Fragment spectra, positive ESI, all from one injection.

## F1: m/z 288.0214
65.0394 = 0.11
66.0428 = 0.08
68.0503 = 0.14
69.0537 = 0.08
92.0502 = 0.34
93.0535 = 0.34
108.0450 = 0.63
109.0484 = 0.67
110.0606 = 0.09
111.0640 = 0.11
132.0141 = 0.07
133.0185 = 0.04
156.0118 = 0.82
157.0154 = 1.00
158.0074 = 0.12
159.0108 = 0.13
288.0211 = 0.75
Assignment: Composition C10H11ClN3O3S+; not identified further. Estimated probability 0.94. It comes off at 144 s.
Assigned peaks: 65.0394 C5H5+ | 68.0503 C4H6N+ | 92.0502 C6H6N+ | 108.0450 C6H6NO+ | 110.0606 C6H8NO+ | 156.0118 C6H6NO2S+ | 159.0108 C4H5N3O2S+• | 288.0211 precursor

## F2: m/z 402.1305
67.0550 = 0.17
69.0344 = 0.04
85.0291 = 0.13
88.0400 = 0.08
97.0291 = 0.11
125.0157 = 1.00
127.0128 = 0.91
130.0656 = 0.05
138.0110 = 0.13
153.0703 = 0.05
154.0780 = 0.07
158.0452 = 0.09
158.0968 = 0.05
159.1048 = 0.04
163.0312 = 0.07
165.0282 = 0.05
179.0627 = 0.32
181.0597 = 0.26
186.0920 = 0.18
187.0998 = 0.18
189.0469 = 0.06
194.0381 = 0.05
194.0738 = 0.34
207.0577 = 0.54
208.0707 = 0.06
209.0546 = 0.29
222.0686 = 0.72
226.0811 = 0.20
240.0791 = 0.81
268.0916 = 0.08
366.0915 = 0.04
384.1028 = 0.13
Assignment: Neutral losses: C6H10O5 to 240.0791, C6H12O6 to 222.0686. Small ions: 97.0291 C5H5O2+, 88.0400 C3H6NO2+, 85.0291 C4H5O2+, 67.0550 C5H7+. No confident formula. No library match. It comes off at 146 s.

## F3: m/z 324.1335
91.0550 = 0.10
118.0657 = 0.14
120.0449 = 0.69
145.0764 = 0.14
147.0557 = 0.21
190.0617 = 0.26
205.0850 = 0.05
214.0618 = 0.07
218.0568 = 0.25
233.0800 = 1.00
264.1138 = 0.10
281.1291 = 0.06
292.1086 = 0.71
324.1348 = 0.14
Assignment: Composition C18H18N3O3+; not identified further. This scan alone may not settle the call. Estimated probability 0.93. It comes off at 146 s.
Assigned peaks: 91.0550 C7H7+ | 118.0657 C8H8N+ | 120.0449 C7H6NO+ | 145.0764 C9H9N2+ | 147.0557 C8H7N2O+ | 190.0617 C9H8N3O2+ | 214.0618 C11H8N3O2+ | 218.0568 C10H8N3O3+ | 233.0800 C11H11N3O3+• | 264.1138 C16H14N3O+ loss of C2H4O2 | 281.1291 C17H17N2O2+ loss of HNCO | 324.1348 precursor

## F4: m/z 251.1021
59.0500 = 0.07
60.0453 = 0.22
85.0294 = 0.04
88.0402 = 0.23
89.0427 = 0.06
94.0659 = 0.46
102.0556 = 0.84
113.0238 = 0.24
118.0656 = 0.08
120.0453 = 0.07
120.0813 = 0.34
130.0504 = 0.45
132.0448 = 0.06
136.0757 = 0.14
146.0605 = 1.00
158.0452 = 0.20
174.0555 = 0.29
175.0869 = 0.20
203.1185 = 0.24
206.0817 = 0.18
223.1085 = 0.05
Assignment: Tentatively methyl 4-(2-aminophenyl)-2-formamido-4-oxobutanoate, COC(=O)C(CC(=O)c1ccccc1N)NC=O or a related isomer (C12H14N2O4, [M+H]+). Likely class: Carboxylic acids and derivatives. Estimated probability 0.51. It comes off at 146 s.
Structure candidates for C12H14N2O4 [M+H]+, most likely first: 34% methyl 4-(2-aminophenyl)-2-formamido-4-oxobutanoate, COC(=O)C(CC(=O)c1ccccc1N)NC=O | 66% none of these
Assigned peaks: 59.0500 C3H7O+ | 60.0453 C2H6NO+ | 85.0294 C4H5O2+ | 88.0402 C3H6NO2+ | 94.0659 C6H8N+ | 102.0556 C4H8NO2+ | 113.0238 C5H5O3+ | 118.0656 C8H8N+ | 120.0453 C7H6NO+ | 120.0813 C8H10N+ | 130.0504 C5H8NO3+ | 132.0448 C8H6NO+ | 136.0757 C8H10NO+ | 146.0605 C9H8NO+ | 158.0452 C6H8NO4+ loss of C6H7N | 174.0555 C10H8NO2+ loss of C2H7NO2 | 175.0869 C10H11N2O+ loss of C2H4O3 | 206.0817 C11H12NO3+ loss of CH3NO | 223.1085 C11H15N2O3+ loss of CO

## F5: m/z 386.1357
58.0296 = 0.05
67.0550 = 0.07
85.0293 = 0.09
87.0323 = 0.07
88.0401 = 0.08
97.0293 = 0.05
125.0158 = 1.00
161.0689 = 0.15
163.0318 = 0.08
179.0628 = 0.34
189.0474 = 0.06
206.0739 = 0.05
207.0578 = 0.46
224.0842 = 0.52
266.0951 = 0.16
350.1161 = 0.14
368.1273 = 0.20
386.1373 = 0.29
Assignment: Neutral losses: H2O to 368.1273, 2 H2O to 350.1161, C6H10O5 to 224.0842. Candidate ion formulas, none certain: C17H25NO7P+, score 0.54. The first would be C17H24NO7P as [M+H]+. Assuming C17H25NO7P+: main product ions: 368.1273 C17H23NO6P+, 350.1161 C17H21NO5P+, 266.0951 C13H17NO3P+, 97.0293 C5H5O2+, 88.0401 C3H6NO2+, 85.0293 C4H5O2+, 67.0550 C5H7+, 58.0296 C2H4NO+. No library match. It comes off at 147 s.

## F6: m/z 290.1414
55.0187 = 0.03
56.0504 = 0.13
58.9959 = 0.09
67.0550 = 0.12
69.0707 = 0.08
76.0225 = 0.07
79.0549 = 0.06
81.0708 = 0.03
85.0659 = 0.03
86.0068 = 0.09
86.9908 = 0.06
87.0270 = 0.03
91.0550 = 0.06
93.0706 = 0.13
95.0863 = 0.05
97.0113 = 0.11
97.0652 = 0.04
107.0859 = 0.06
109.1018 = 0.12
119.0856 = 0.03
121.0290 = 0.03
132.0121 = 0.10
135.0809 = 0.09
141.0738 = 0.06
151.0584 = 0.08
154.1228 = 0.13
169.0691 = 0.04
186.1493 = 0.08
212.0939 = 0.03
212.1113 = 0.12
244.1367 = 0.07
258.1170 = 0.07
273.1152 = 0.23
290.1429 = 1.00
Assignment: Ion C13H24NO4S+, likely [M+H]+ of C13H23NO4S; structure open. Estimated probability 0.99. It comes off at 147 s.
Structure candidates for C13H23NO4S [M+H]+, most likely first: 19% COC(=O)CCCCCCCC1NC(C(=O)O)CS1 (in silico) | 81% none of these
Assigned peaks: 55.0187 C3H3O+ | 56.0504 C3H6N+ | 58.9959 C2H3S+ | 67.0550 C5H7+ | 69.0707 C5H9+ | 76.0225 C2H6NS+ | 79.0549 C6H7+ | 81.0708 C6H9+ | 85.0659 C5H9O+ | 86.0068 C3H4NS+ | 86.9908 C3H3OS+ | 87.0270 C4H7S+ | 91.0550 C7H7+ | 93.0706 C7H9+ | 95.0863 C7H11+ | 97.0113 C5H5S+ | 97.0652 C6H9O+ | 107.0859 C8H11+ | 109.1018 C8H13+ | 119.0856 C9H11+ | 121.0290 C7H5O2+ | 132.0121 C4H6NO2S+ | 135.0809 C9H11O+ | 141.0738 C8H13S+ | 151.0584 C9H11S+ | 154.1228 C9H16NO+ | 169.0691 C9H13OS+ | 186.1493 C10H20NO2+ | 212.0939 C10H14NO4+ loss of C3H10S | 212.1113 C11H18NOS+ loss of C2H6O3 | 258.1170 C12H20NO3S+ loss of CH4O | 290.1429 precursor

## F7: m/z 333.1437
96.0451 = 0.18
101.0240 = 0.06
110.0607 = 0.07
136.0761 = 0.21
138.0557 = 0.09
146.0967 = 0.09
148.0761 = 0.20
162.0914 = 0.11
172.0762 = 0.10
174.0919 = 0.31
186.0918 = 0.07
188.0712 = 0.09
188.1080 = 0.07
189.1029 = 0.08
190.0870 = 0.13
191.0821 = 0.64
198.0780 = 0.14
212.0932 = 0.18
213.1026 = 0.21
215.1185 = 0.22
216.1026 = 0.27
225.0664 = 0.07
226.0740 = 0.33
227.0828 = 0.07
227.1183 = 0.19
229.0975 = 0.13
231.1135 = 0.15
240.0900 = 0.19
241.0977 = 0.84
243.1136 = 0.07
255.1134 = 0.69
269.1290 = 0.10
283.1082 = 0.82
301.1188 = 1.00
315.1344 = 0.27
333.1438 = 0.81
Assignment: Reads as metal adduct ion. Estimated probability 0.56. It comes off at 148 s.

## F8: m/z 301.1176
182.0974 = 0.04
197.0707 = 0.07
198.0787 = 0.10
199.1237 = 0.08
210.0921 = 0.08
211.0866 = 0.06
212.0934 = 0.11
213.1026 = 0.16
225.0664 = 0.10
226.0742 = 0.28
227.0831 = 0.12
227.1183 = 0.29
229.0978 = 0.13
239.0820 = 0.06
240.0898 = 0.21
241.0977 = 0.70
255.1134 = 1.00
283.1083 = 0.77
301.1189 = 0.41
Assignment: Ion C16H17N2O4+, likely [M+H]+ of C16H16N2O4; structure open. Estimated probability 0.88. It comes off at 148 s.
Structure candidates for C16H16N2O4 [M+H]+, most likely first: 16% C=CC1=C(C)C(=CC2=NC(=O)C(CCC(=O)O)=C2C)NC1=O | 84% none of these
Assigned peaks: 182.0974 C13H12N+ | 199.1237 C13H15N2+ | 210.0921 C14H12NO+ loss of C2H5NO3 | 212.0934 C10H14NO4+ loss of C6H3N | 213.1026 C13H13N2O+ loss of C3H4O3 | 225.0664 C13H9N2O2+ loss of C3H8O2 | 226.0742 C13H10N2O2+• | 227.0831 C13H11N2O2+ loss of C3H6O2 | 229.0978 C13H13N2O2+ loss of C3H4O2 | 239.0820 C14H11N2O2+ loss of C2H6O2 | 241.0977 C14H13N2O2+ loss of C2H4O2 | 255.1134 C15H15N2O2+ loss of CH2O2 | 283.1083 C16H15N2O3+ loss of H2O | 301.1189 precursor

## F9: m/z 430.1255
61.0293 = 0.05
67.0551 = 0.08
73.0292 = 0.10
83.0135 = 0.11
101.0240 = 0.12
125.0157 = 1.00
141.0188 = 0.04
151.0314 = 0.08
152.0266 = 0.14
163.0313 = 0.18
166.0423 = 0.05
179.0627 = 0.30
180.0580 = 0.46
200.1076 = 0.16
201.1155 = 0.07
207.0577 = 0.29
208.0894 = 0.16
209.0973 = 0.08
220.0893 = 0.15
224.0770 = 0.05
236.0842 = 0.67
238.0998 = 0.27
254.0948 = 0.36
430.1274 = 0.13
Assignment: Ion C19H25ClNO8+, likely [M+H]+ of C19H24ClNO8; structure open. Estimated probability 0.80. It comes off at 148 s.
Structure candidates for C19H24ClNO8 [M+H]+, most likely first: 15% CN(OC1OC(C(=O)O)C(O)C(O)C1O)C1(c2ccccc2Cl)CCCCC1=O (in silico) | 85% none of these
Assigned peaks: 61.0293 C2H5O2+ | 67.0551 C5H7+ | 73.0292 C3H5O2+ | 83.0135 C4H3O2+ | 101.0240 C4H5O3+ | 125.0157 C7H6Cl+ | 141.0188 C6H5O4+ | 151.0314 C9H8Cl+ | 152.0266 C8H7ClN+ | 163.0313 C10H8Cl+ | 166.0423 C9H9ClN+ | 179.0627 C11H12Cl+ | 180.0580 C10H11ClN+ | 200.1076 C13H14NO+ | 207.0577 C12H12ClO+ | 208.0894 C12H15ClN+ | 209.0973 C15H13O+ | 220.0893 C13H15ClN+ | 224.0770 C7H14NO7+ | 236.0842 C13H15ClNO+ | 238.0998 C16H14O2+• | 254.0948 C13H17ClNO2+ | 430.1274 precursor

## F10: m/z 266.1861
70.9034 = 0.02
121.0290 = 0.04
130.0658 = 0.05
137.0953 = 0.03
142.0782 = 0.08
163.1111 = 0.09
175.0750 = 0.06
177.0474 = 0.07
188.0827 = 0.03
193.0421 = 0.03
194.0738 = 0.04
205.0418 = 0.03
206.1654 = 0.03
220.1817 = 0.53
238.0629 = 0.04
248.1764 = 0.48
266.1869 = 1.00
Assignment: Ion C14H24N3O2+, likely [M+H]+ of C14H23N3O2; structure open. Estimated probability 0.82. It comes off at 149 s.
Assigned peaks: 121.0290 C7H5O2+ | 130.0658 C9H8N+ | 142.0782 C11H10+• | 163.1111 C9H13N3+• | 220.1817 C13H22N3+ loss of CH2O2 | 248.1764 C14H22N3O+ loss of H2O | 266.1869 precursor

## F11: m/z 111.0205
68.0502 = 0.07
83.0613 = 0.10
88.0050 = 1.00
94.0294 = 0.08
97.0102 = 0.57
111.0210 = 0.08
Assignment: No confident formula. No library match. It comes off at 150 s.

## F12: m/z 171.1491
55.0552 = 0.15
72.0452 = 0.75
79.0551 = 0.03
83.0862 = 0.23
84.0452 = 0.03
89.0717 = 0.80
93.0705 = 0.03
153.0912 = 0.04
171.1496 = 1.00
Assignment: [M+H]+ of C9H18N2O; best candidate, uncertain: 3-Cyclohexyl-1,1-dimethylurea, CN(C)C(=O)NC1CCCCC1. Estimated probability 0.54. It comes off at 150 s.
Structure candidates for C9H18N2O [M+H]+, most likely first: 54% 3-Cyclohexyl-1,1-dimethylurea, CN(C)C(=O)NC1CCCCC1 | 46% none of these
Assigned peaks: 55.0552 C4H7+ | 72.0452 C3H6NO+ loss of C6H13N | 79.0551 C6H7+ loss of C3H12N2O | 83.0862 C6H11+ loss of C3H8N2O | 84.0452 C4H6NO+ loss of C5H13N | 89.0717 C3H9N2O+ loss of C6H10 | 93.0705 C7H9+ loss of C2H10N2O | 171.1496 precursor

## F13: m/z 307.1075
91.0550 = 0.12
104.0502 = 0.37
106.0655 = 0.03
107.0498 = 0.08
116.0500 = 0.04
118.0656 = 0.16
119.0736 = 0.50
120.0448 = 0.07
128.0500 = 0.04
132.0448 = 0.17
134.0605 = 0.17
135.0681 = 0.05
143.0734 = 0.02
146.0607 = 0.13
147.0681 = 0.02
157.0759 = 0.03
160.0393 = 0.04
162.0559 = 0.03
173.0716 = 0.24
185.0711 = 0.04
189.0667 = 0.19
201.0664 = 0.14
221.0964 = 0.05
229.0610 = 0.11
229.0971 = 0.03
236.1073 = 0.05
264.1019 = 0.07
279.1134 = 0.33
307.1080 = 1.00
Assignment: Ion C18H15N2O3+, likely [M+H]+ of C18H14N2O3; structure open. Estimated probability 0.86. It comes off at 151 s.
Structure candidates for C18H14N2O3 [M+H]+, most likely first: 11% O=c1[nH]c(=Cc2ccc(O)cc2)c(=O)[nH]c1=Cc1ccccc1 | 6% 3-benzylidene-6-(phenoxymethylidene)piperazine-2,5-dione, O=c1[nH]c(=Cc2ccccc2)c(=O)[nH]c1=COc1ccccc1 | 3% Oc1ccccc1C=c1nc(O)c(=Cc2ccccc2)nc1O (in silico) | 3% O=c1[nH]c(=Cc2cccc(O)c2)c(=O)[nH]c1=Cc1ccccc1 | 77% none of these
Assigned peaks: 91.0550 C7H7+ | 104.0502 C7H6N+ | 106.0655 C7H8N+ | 107.0498 C7H7O+ | 116.0500 C8H6N+ | 118.0656 C8H8N+ | 119.0736 C8H9N+• | 120.0448 C7H6NO+ | 128.0500 C9H6N+ | 132.0448 C8H6NO+ | 134.0605 C8H8NO+ | 135.0681 C8H9NO+• | 146.0607 C9H8NO+ | 162.0559 C9H8NO2+ | 173.0716 C10H9N2O+ | 185.0711 C11H9N2O+ | 189.0667 C10H9N2O2+ | 201.0664 C11H9N2O2+ | 307.1080 precursor

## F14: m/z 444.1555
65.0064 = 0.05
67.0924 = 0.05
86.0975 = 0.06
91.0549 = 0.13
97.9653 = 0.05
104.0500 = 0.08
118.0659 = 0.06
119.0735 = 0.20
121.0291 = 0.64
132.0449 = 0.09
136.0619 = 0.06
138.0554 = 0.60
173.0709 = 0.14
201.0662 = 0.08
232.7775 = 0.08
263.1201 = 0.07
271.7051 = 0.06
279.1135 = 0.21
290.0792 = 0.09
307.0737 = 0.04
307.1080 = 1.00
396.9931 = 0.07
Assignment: Ion formula probably C25H22N3O5+. Estimated probability 0.56. It comes off at 151 s.
Assigned peaks: 86.0975 C5H12N+ | 91.0549 C7H7+ | 104.0500 C7H6N+ | 118.0659 C8H8N+ | 119.0735 C8H9N+• | 121.0291 C7H5O2+ | 132.0449 C8H6NO+ | 136.0619 C4H10NO4+ | 138.0554 C7H8NO2+ | 201.0662 C11H9N2O2+ | 263.1201 C17H15N2O+ | 279.1135 C17H15N2O2+ | 290.0792 C13H12N3O5+ | 307.0737 C17H11N2O4+

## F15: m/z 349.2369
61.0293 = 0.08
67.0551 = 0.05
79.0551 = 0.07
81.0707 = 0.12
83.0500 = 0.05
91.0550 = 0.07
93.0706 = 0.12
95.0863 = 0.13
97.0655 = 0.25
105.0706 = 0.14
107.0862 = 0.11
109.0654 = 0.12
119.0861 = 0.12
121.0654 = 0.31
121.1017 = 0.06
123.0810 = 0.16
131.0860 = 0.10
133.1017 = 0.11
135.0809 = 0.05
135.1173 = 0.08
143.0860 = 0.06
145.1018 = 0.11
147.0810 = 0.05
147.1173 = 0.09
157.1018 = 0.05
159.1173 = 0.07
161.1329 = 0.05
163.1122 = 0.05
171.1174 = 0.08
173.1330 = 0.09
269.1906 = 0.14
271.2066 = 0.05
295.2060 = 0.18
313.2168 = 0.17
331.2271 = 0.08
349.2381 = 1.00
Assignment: [M+H]+ of C21H32O4; best candidate, uncertain: 20beta-dihydrocorticosterone, CC12CCC(=O)C=C1CCC1C2C(O)CC2(C)C(C(O)CO)CCC12. Likely class: Steroids and steroid derivatives. Estimated probability 0.53. It comes off at 152 s.
Structure candidates for C21H32O4 [M+H]+, most likely first: 53% 20beta-dihydrocorticosterone, CC12CCC(=O)C=C1CCC1C2C(O)CC2(C)C(C(O)CO)CCC12 | 5% CC12CCC3C(CCC4=CC(=O)CC(O)C43C)C1CCC2C(O)CO | 42% none of these
Assigned peaks: 61.0293 C2H5O2+ | 67.0551 C5H7+ | 79.0551 C6H7+ | 81.0707 C6H9+ | 83.0500 C5H7O+ | 91.0550 C7H7+ | 93.0706 C7H9+ | 95.0863 C7H11+ | 97.0655 C6H9O+ | 105.0706 C8H9+ | 107.0862 C8H11+ | 109.0654 C7H9O+ | 119.0861 C9H11+ | 121.0654 C8H9O+ | 121.1017 C9H13+ | 123.0810 C8H11O+ | 131.0860 C10H11+ | 133.1017 C10H13+ | 135.0809 C9H11O+ | 135.1173 C10H15+ | 143.0860 C11H11+ | 145.1018 C11H13+ | 147.0810 C10H11O+ | 147.1173 C11H15+ | 157.1018 C12H13+ | 159.1173 C12H15+ | 161.1329 C12H17+ | 163.1122 C11H15O+ | 171.1174 C13H15+ | 173.1330 C13H17+ | 269.1906 C19H25O+ loss of C2H8O3 | 271.2066 C19H27O+ loss of C2H6O3 | 349.2381 precursor

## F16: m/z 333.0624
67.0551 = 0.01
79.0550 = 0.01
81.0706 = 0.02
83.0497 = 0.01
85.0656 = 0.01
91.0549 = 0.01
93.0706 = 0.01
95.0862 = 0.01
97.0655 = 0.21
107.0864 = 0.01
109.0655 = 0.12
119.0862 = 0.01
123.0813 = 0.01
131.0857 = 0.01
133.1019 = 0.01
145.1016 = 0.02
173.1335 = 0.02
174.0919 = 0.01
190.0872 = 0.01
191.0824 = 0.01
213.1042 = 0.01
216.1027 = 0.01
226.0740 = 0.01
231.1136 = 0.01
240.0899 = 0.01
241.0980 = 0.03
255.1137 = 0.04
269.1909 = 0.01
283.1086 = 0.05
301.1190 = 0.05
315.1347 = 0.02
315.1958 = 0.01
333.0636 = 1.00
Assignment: Small ions: 145.1016 C11H13+, 123.0813 C8H11O+, 119.0862 C9H11+, 109.0655 C7H9O+, 97.0655 C6H9O+, 95.0862 C7H11+, 93.0706 C7H9+, 91.0549 C7H7+, 81.0706 C6H9+, 79.0550 C6H7+. No confident formula. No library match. It comes off at 152 s.

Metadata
Sample origin: Mus musculus
Mass spectrometer: Q Exactive Plus
Preparation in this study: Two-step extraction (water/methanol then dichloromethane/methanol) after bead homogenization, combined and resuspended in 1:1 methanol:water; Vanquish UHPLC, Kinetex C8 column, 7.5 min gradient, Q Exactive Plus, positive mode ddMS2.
This injection: health: influenza; treatment: influenza A virus infection; method: C8 reverse phase, positive polarity, ddMS2, Q Exactive Plus; material: plasma; latitude and longitude as deposited: 35.19 N, 97.44 W; extract: methanol-water then dichloromethane-methanol
Title: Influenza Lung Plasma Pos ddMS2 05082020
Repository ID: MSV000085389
